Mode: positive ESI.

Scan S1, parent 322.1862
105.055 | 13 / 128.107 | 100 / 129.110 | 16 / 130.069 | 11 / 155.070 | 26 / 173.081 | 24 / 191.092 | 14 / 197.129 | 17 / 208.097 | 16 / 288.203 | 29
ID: Small ions: 173.081 C8H13O4+, 128.107 C7H14NO+, 105.055 C4H9O3+. Candidate ion formulas, none certain: C14H28NO7+ 0.31. It comes off at 3.1 min.

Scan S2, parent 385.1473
140.071 | 2 / 195.063 | 18 "C8H12NaO4+" / 213.073 | 30 "C8H14NaO5+" / 214.077 | 2 / 229.155 | 1 / 281.100 | 33 "C12H18NaO6+" / 282.103 | 2 / 299.110 | 32 "C12H20NaO7+ loss of C4H6O2" / 300.114 | 3 / 385.147 | 100 "C16H26NaO9+ precursor"
ID: [M+Na]+ of C16H26O9, probably CC(O)CC(=O)OC(C)CC(=O)OC(C)CC(=O)OC(C)CC(=O)O. (p = 0.78). It comes off at 4.0 min.
Candidates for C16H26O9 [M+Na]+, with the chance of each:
- CC(O)CC(=O)OC(C)CC(=O)OC(C)CC(=O)OC(C)CC(=O)O, p=0.78
- other, p=0.22

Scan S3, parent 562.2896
103.039 | 9 "C4H7O3+" / 104.053 | 15 "C4H10NS+" / 129.102 | 7 / 133.086 | 8 "C6H13O3+" / 185.092 | 10 "C8H13N2O3+" / 203.103 | 5 "C8H15N2O4+" / 229.155 | 100 "C11H21N2O3+" / 230.159 | 6 / 263.139 | 6 "C14H19N2O3+" / 360.195 | 8 "C16H30N3O4S+"
ID: C24H44N5O8S+; most likely C24H43N5O8S as [M+H]+. No structure assigned. (p = 0.87). It comes off at 2.8 min.

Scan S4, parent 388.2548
110.071 | 11 / 120.081 | 11 / 129.102 | 23 / 132.102 | 48 / 133.086 | 100 "C6H13O3+" / 157.097 | 11 / 177.112 | 29 "C8H17O4+" / 276.167 | 14 / 302.150 | 11 / 371.228 | 21 "C16H35O9+ loss of NH3"
ID: Ion formula probably C16H38NO9+. A better scan would help confirm this. (p = 0.77). It comes off at 2.3 min.

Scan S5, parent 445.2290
129.102 | 6 / 173.129 | 11 "C8H17N2O2+" / 201.123 | 3 / 214.119 | 3 / 245.114 | 100 "C10H17N2O5+" / 246.117 | 7
ID: C19H33N4O8+; most likely C19H32N4O8 as [M+H]+. No structure assigned. (p = 0.88). It comes off at 1.5 min.

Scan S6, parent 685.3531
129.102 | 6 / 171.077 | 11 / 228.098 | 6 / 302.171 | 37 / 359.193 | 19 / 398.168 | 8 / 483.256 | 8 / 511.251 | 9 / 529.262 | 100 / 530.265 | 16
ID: Small ions: 171.077 C7H11N2O3+. It comes off at 2.0 min.

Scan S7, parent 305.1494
112.076 | 100 "C6H10NO+" / 113.079 | 5 / 136.076 | 4 "C8H10NO+" / 152.032 | 4 / 208.097 | 16 "C11H14NO3+ loss of C5H7NO" / 259.144 | 11 "C15H19N2O2+ loss of CH2O2" / 263.139 | 9 "C14H19N2O3+ loss of C2H2O" / 264.143 | 3 / 265.116 | 42 / 305.149 | 38 "C16H21N2O4+ precursor"
ID: C16H21N2O4+; most likely C16H20N2O4 as [M+H]+. No structure assigned. (p = 0.76). It comes off at 2.1 min.
Candidates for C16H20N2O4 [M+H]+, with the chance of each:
- CC(=O)N1CCCC1C(=O)NC(Cc1ccccc1)C(=O)O, p=0.22
- other, p=0.78

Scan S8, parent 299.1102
127.037 | 3 "C4H8NaO3+" / 195.063 | 26 "C8H12NaO4+" / 213.073 | 43 "C8H14NaO5+ loss of C4H6O2" / 214.077 | 2 / 299.110 | 100 "C12H20NaO7+ precursor"
ID: [M+Na]+ of C12H20O7, probably 3R-[3R-(3R-Hydroxybutyryloxy)-butyryloxy)buteric acid, CC(O)CC(=O)OC(C)CC(=O)OC(C)CC(=O)O. (p = 0.71). It comes off at 3.1 min.
Candidates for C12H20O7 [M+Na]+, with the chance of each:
- 3R-[3R-(3R-Hydroxybutyryloxy)-butyryloxy)buteric acid, CC(O)CC(=O)OC(C)CC(=O)OC(C)CC(=O)O, p=0.71
- other, p=0.29

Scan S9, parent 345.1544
101.060 | 8 "C5H9O2+" / 113.060 | 8 "C6H9O2+" / 123.080 | 27 "C8H11O+" / 125.060 | 8 "C7H9O2+" / 139.076 | 9 "C8H11O2+" / 155.070 | 100 "C8H11O3+" / 169.086 | 13 "C9H13O3+" / 173.081 | 9 "C8H13O4+" / 235.112 | 14 / 277.122 | 18
ID: Ion formula probably C16H25O8+. (p = 0.69). It comes off at 5.3 min.

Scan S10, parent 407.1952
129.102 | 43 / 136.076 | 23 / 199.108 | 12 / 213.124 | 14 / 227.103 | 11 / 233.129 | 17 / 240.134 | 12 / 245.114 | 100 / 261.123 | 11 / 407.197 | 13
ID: Candidate ion formulas, none certain: C16H31N4O6S+ 0.56. Top candidate: [M+H]+ of C16H30N4O6S. Under C16H31N4O6S+: peaks explained: 261.123 C14H17N2O3+, 245.114 C10H17N2O5+, 240.134 C11H18N3O3+, 233.129 C13H17N2O2+, 227.103 C10H15N2O4+, 213.124 C10H17N2O3+, 199.108 C9H15N2O3+, 136.076 C8H10NO+. It comes off at 0.6 min.

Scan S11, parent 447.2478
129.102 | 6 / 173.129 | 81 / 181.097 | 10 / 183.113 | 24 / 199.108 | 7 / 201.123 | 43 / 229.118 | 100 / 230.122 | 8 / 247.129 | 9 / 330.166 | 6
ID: Small ions: 173.129 C8H17N2O2+. It comes off at 1.7 min.

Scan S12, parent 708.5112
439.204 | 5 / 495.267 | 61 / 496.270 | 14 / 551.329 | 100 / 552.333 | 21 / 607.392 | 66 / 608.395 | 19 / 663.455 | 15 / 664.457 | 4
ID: Losses from the precursor: C2H7N to 663.455. Candidate ion formulas, none certain: C44H71NO4P+ 0.10. It comes off at 10.3 min.

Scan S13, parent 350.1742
101.071 | 5 "C4H9N2O+" / 116.071 | 18 "C5H10NO2+" / 129.102 | 3 / 136.076 | 9 "C8H10NO+" / 150.058 | 7 "C5H12NO2S+" / 173.129 | 100 "C8H17N2O2+" / 174.132 | 5 / 201.123 | 21 "C9H17N2O3+" / 207.113 | 12 "C11H15N2O2+"
ID: C14H28N3O5S+; most likely C14H27N3O5S as [M+H]+. No structure assigned. Likely class: Carboxylic acids and derivatives. (p = 0.87). It comes off at 1.0 min.
Candidates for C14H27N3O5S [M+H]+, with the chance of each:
- Thr-Val-Met, CSCCC(NC(=O)C(NC(=O)C(N)C(C)O)C(C)C)C(=O)O, p=0.15
- other, p=0.85

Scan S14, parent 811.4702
169.134 | 7 "C9H17N2O+" / 254.150 | 9 "C12H20N3O3+" / 263.139 | 24 "C14H19N2O3+" / 325.224 | 14 / 353.219 | 21 / 360.192 | 100 / 361.196 | 10 / 407.266 | 8 / 424.292 | 15 / 452.287 | 10
ID: Ion formula probably C41H63N8O9+. (p = 0.76). It comes off at 3.8 min.

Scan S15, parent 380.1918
105.055 | 15 "C4H9O3+" / 155.070 | 100 "C8H11O3+" / 156.074 | 6 / 173.081 | 63 "C8H13O4+" / 174.084 | 4 / 191.091 | 35 "C8H15O5+" / 222.124 | 3 / 241.107 | 7 / 259.118 | 29 "C12H19O6+" / 277.128 | 7 "C12H21O7+"
ID: [M+NH4]+ of C16H26O9; best candidate, uncertain: CC(O)CC(=O)OC(C)CC(=O)OC(C)CC(=O)OC(C)CC(=O)O. (p = 0.57). It comes off at 4.0 min.
Candidates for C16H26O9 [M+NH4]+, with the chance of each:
- CC(O)CC(=O)OC(C)CC(=O)OC(C)CC(=O)OC(C)CC(=O)O, p=0.57
- other, p=0.43

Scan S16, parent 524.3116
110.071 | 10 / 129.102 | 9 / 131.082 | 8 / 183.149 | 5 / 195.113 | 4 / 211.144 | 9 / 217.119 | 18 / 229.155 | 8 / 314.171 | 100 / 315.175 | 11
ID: Small ions: 131.082 C5H11N2O2+, 110.071 C5H8N3+. Candidate ion formulas, none certain: C30H42N3O5+ 0.26. It comes off at 1.9 min.

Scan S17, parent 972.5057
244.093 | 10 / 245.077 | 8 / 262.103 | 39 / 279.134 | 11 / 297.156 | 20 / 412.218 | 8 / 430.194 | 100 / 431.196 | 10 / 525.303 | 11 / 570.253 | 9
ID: Unknown. It comes off at 2.5 min.

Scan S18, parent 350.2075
120.081 | 69 / 121.084 | 3 / 132.102 | 4 "C6H14NO2+" / 157.134 | 4 "C8H17N2O+" / 191.118 | 100 "C11H15N2O+" / 192.121 | 7 / 219.113 | 15 "C12H15N2O2+" / 279.171 | 9 "C15H23N2O3+ loss of C3H5NO"
ID: [M+H]+ of C18H27N3O4; a weak lead is Ala-Phe-Ile, CCC(C)C(NC(=O)C(Cc1ccccc1)NC(=O)C(C)N)C(=O)O or something close to it. (p = 0.51). It comes off at 2.9 min.
Candidates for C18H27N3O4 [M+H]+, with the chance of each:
- Ala-Phe-Leu, CC(C)CC(NC(=O)C(Cc1ccccc1)NC(=O)C(C)N)C(=O)O, p=0.16
- Ala-Phe-Ile, CCC(C)C(NC(=O)C(Cc1ccccc1)NC(=O)C(C)N)C(=O)O, p=0.12
- other, p=0.72

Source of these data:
Source: Rhodococcus sp. OK551
Mass spectrometer: Q Exactive
Material: culture supernatant
Strain: Rhodococcus sp. OK551
Medium: R2A
Method: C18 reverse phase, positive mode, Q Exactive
Extract: methanol-water (1:1)
Title: Populus trees 153 microbial isolates
